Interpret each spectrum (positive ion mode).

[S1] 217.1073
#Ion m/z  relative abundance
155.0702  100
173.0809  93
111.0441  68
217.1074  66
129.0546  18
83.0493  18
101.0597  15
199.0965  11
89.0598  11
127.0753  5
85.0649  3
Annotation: Tentatively Lactone G (AA-DEG), O=C1CCCCC(=O)OCCOCCO1 (C10H16O5, [M+H]+). Eluted at 280 s.
Structure candidates for C10H16O5 [M+H]+, most likely first: Lactone G (AA-DEG), O=C1CCCCC(=O)OCCOCCO1: 0.63; not listed: 0.37
Peak assignments: 83.0493 C5H7O+ (loss of C5H10O4); 89.0598 C4H9O2+ (loss of C6H8O3); 101.0597 C5H9O2+ (loss of C5H8O3); 111.0441 C6H7O2+ (loss of C4H10O3); 127.0753 C7H11O2+ (loss of C3H6O3); 129.0546 C6H9O3+ (loss of C4H8O2); 155.0702 C8H11O3+ (loss of C2H6O2); 173.0809 C8H13O4+ (loss of C2H4O); 199.0965 C10H15O4+ (loss of H2O); 217.1074 C10H17O5+ precursor

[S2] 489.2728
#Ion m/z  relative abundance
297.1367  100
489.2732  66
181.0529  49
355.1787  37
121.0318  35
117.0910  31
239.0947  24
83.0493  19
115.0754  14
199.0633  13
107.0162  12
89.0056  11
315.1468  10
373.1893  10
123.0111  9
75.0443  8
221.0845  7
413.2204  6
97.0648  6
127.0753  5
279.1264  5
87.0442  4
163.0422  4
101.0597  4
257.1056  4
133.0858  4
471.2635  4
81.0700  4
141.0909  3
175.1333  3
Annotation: Ranked ion formulas (unconfirmed): C21H45O10S+, score 0.15. Fragments with one fitting formula: 127.0753 C7H11O2+, 117.0910 C6H13O2+, 115.0754 C6H11O2+, 97.0648 C6H9O+, 83.0493 C5H7O+, 75.0443 C3H7O2+. Eluted at 281 s.

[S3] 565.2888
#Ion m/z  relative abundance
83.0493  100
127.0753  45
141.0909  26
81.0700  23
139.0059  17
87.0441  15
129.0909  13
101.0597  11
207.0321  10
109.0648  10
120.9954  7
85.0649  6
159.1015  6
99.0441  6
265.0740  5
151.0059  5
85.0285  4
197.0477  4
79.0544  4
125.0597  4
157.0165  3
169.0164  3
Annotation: Fragments with one fitting formula: 159.1015 C8H15O3+, 141.0909 C8H13O2+, 129.0909 C7H13O2+, 127.0753 C7H11O2+, 109.0648 C7H9O+, 101.0597 C5H9O2+, 99.0441 C5H7O2+, 87.0441 C4H7O2+, 85.0649 C5H9O+, 83.0493 C5H7O+, 81.0700 C6H9+. Eluted at 283 s.

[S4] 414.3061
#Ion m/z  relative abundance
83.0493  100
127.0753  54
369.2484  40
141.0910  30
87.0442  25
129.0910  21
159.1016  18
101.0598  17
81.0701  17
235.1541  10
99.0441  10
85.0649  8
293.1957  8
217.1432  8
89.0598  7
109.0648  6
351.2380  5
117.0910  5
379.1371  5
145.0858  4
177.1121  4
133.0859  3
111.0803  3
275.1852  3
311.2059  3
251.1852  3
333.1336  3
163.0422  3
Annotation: Ion formula probably C19H44NO8+. Eluted at 284 s.
Peak assignments: 81.0701 C6H9+; 83.0493 C5H7O+; 85.0649 C5H9O+; 87.0442 C4H7O2+; 89.0598 C4H9O2+; 99.0441 C5H7O2+; 101.0598 C5H9O2+; 109.0648 C7H9O+; 117.0910 C6H13O2+; 127.0753 C7H11O2+; 129.0910 C7H13O2+; 141.0910 C8H13O2+; 159.1016 C8H15O3+; 217.1432 C11H21O4+ (loss of C8H23NO4); 351.2380 C17H35O7+ (loss of C2H9NO); 369.2484 C17H37O8+ (loss of C2H7N)

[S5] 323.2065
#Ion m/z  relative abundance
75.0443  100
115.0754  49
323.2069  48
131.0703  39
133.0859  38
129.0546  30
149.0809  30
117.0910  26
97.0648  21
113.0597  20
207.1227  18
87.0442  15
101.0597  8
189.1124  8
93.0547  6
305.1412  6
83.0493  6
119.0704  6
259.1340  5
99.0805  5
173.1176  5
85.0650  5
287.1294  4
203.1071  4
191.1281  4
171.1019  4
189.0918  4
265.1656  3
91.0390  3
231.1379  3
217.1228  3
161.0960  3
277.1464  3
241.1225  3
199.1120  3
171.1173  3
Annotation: Ion formula probably C15H31O7+. Eluted at 285 s.
Peak assignments: 75.0443 C3H7O2+; 83.0493 C5H7O+; 85.0650 C5H9O+; 87.0442 C4H7O2+; 93.0547 C3H9O3+; 97.0648 C6H9O+; 99.0805 C6H11O+; 101.0597 C5H9O2+; 113.0597 C6H9O2+; 115.0754 C6H11O2+; 117.0910 C6H13O2+; 119.0704 C5H11O3+; 129.0546 C6H9O3+ (loss of C9H22O4); 131.0703 C6H11O3+ (loss of C9H20O4); 133.0859 C6H13O3+ (loss of C9H18O4); 149.0809 C6H13O4+ (loss of C9H18O3); 171.1019 C9H15O3+ (loss of C6H16O4); 173.1176 C9H17O3+ (loss of C6H14O4); 189.1124 C9H17O4+ (loss of C6H14O3); 191.1281 C9H19O4+ (loss of C6H12O3); 207.1227 C9H19O5+ (loss of C6H12O2); 323.2069 C15H31O7+ precursor

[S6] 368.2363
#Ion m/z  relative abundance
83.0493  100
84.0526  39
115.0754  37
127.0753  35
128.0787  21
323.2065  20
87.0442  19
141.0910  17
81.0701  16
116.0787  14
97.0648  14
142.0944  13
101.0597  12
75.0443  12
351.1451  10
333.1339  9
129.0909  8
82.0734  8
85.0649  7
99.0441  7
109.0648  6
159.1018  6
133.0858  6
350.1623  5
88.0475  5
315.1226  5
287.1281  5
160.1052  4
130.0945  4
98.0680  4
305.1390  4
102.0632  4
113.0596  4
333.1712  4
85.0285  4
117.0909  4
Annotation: C17H35O8+; most likely C17H34O8 as [M+H]+. No structure assigned. What was isolated is the M+1 isotope of that ion. Eluted at 286 s.

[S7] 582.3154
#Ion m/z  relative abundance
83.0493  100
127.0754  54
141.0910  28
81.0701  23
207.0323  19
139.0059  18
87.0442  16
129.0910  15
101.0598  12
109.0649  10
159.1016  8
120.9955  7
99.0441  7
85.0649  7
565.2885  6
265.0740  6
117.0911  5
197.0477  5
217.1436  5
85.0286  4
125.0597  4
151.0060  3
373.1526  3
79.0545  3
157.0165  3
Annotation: Ion formula probably C23H52NO13S+. Eluted at 287 s.
Peak assignments: 81.0701 C6H9+; 83.0493 C5H7O+; 85.0286 C4H5O2+; 85.0649 C5H9O+; 87.0442 C4H7O2+; 99.0441 C5H7O2+; 101.0598 C5H9O2+; 109.0649 C7H9O+; 117.0911 C6H13O2+; 120.9955 C3H5O3S+; 125.0597 C7H9O2+; 127.0754 C7H11O2+; 129.0910 C7H13O2+; 139.0059 C3H7O4S+; 141.0910 C8H13O2+; 159.1016 C8H15O3+; 197.0477 C6H13O5S+; 207.0323 C7H11O5S+; 217.1436 C11H21O4+; 265.0740 C10H17O6S+; 565.2885 C23H49O13S+ (loss of NH3)

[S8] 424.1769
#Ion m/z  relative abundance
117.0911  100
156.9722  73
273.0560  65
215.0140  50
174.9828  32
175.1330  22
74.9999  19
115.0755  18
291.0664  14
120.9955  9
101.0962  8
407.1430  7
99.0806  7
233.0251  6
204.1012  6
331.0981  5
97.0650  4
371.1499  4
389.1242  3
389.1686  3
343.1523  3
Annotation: Fragments with one fitting formula: 117.0911 C6H13O2+, 115.0755 C6H11O2+, 101.0962 C6H13O+, 99.0806 C6H11O+. Eluted at 288 s.

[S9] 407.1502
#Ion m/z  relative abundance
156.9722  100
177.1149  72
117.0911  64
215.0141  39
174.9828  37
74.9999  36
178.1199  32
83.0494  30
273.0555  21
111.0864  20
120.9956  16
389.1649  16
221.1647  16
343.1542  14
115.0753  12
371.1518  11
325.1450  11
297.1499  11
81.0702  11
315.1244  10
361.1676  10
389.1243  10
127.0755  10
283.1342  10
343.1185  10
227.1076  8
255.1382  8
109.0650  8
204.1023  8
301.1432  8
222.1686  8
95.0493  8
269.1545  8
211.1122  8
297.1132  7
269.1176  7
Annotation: Fragments with one fitting formula: 127.0755 C7H11O2+, 117.0911 C6H13O2+, 115.0753 C6H11O2+, 109.0650 C7H9O+, 95.0493 C6H7O+, 83.0494 C5H7O+, 81.0702 C6H9+. Eluted at 288 s.

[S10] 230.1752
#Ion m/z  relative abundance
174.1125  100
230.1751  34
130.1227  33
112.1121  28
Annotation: [M+H]+ of C12H23NO3, probably Icaridin, CCC(C)OC(=O)N1CCCCC1CCO. Eluted at 289 s.
Structure candidates for C12H23NO3 [M+H]+, most likely first: Icaridin, CCC(C)OC(=O)N1CCCCC1CCO: 0.81; not listed: 0.19
Peak assignments: 112.1121 C7H14N+ (loss of C5H10O3); 130.1227 C7H16NO+ from *N1CCCCC1CCO; 174.1125 C8H16NO3+ from *OC(=O)N1CCCCC1CCO; 230.1751 C12H24NO3+ precursor

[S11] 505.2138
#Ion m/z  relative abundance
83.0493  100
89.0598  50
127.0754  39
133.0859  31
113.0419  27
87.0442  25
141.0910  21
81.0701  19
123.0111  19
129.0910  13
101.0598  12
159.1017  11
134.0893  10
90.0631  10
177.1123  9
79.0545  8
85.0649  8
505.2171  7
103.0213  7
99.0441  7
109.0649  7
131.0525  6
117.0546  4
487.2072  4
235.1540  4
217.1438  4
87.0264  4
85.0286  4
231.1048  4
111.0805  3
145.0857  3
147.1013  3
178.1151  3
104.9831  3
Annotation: Ranked ion formulas (unconfirmed): C20H41O10S2+, score 0.78. If right, neutral C20H40O10S2, [M+H]+. Under C20H41O10S2+: fragments: 217.1438 C11H21O4+, 177.1123 C8H17O4+, 159.1017 C8H15O3+, 141.0910 C8H13O2+, 133.0859 C6H13O3+, 131.0525 C6H11OS+, 129.0910 C7H13O2+, 127.0754 C7H11O2+, 123.0111 C3H7O3S+, 117.0546 C5H9O3+, 113.0419 C6H9S+, 109.0649 C7H9O+, 103.0213 C4H7OS+, 101.0598 C5H9O2+, 99.0441 C5H7O2+, 89.0598 C4H9O2+, 87.0442 C4H7O2+, 85.0649 C5H9O+, 83.0493 C5H7O+, 81.0701 C6H9+, 79.0545 C6H7+. Eluted at 289 s.

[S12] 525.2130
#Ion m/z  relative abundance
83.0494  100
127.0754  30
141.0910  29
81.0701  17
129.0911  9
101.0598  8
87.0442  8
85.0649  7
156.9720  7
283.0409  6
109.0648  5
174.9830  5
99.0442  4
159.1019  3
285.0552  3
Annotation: Fragments with one fitting formula: 141.0910 C8H13O2+, 129.0911 C7H13O2+, 127.0754 C7H11O2+, 109.0648 C7H9O+, 101.0598 C5H9O2+, 87.0442 C4H7O2+, 85.0649 C5H9O+, 83.0494 C5H7O+, 81.0701 C6H9+. Eluted at 290 s.

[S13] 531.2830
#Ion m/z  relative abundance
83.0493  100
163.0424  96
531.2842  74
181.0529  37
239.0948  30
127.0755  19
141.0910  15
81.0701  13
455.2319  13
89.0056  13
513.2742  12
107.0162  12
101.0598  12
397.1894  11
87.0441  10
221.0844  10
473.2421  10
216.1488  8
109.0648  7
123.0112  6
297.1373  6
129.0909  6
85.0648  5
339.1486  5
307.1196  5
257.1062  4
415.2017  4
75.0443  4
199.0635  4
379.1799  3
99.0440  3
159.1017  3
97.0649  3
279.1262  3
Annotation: Ranked ion formulas (unconfirmed): C23H47O11S+, score 0.66. If right, neutral C23H46O11S, [M+H]+. Under C23H47O11S+: peaks explained: 513.2742 C23H45O10S+, 473.2421 C20H41O10S+, 455.2319 C20H39O9S+, 397.1894 C17H33O8S+, 297.1373 C12H25O6S+, 257.1062 C9H21O6S+, 239.0948 C9H19O5S+, 221.0844 C9H17O4S+, 181.0529 C6H13O4S+, 163.0424 C6H11O3S+, 141.0910 C8H13O2+, 129.0909 C7H13O2+, 127.0755 C7H11O2+, 123.0112 C3H7O3S+, 109.0648 C7H9O+, 107.0162 C3H7O2S+, 101.0598 C5H9O2+, 89.0056 C3H5OS+, 87.0441 C4H7O2+, 85.0648 C5H9O+, 83.0493 C5H7O+, 81.0701 C6H9+. Eluted at 291 s.

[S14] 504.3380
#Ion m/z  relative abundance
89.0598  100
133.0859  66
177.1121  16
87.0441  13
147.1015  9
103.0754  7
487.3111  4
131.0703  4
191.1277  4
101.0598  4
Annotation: Tentatively CCOCCOCCOCCOCCOCCOCCOCCOCCOCCOCCO (C22H46O11, [M+NH4]+). Class: Organooxygen compounds. Eluted at 291 s.
Structure candidates for C22H46O11 [M+NH4]+, most likely first: CCOCCOCCOCCOCCOCCOCCOCCOCCOCCOCCO: 0.62; OCCOCCOCCOCCOCCCCOCCOCCOCCOCCOCCO: 0.03; not listed: 0.35
Peak assignments: 87.0441 C4H7O2+; 89.0598 C4H9O2+; 103.0754 C5H11O2+; 131.0703 C6H11O3+; 133.0859 C6H13O3+; 147.1015 C7H15O3+; 177.1121 C8H17O4+; 191.1277 C9H19O4+; 487.3111 C22H47O11+ (loss of NH3)

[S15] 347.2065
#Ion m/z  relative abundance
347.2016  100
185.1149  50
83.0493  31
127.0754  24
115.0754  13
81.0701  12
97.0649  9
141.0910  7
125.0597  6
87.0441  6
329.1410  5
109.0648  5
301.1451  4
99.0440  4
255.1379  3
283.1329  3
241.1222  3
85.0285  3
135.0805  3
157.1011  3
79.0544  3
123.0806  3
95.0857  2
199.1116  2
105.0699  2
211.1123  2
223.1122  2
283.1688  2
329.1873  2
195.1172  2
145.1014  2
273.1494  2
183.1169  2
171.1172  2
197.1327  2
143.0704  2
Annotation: Fragments with one fitting formula: 141.0910 C8H13O2+, 135.0805 C9H11O+, 127.0754 C7H11O2+, 125.0597 C7H9O2+, 123.0806 C8H11O+, 115.0754 C6H11O2+, 109.0648 C7H9O+, 99.0440 C5H7O2+, 97.0649 C6H9O+, 95.0857 C7H11+, 87.0441 C4H7O2+, 85.0285 C4H5O2+, 83.0493 C5H7O+, 81.0701 C6H9+, 79.0544 C6H7+. Eluted at 293 s.

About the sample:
Source given for the study: environmental samples
Acquired on: Q Exactive
Preparation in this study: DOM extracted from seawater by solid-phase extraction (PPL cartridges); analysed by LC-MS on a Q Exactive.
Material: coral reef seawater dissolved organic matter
Extract: solid-phase extraction (PPL)
Setting: coral reef
Method: Q Exactive LC-MS
Dataset: DOM - Curacao Coral Reef
Keywords: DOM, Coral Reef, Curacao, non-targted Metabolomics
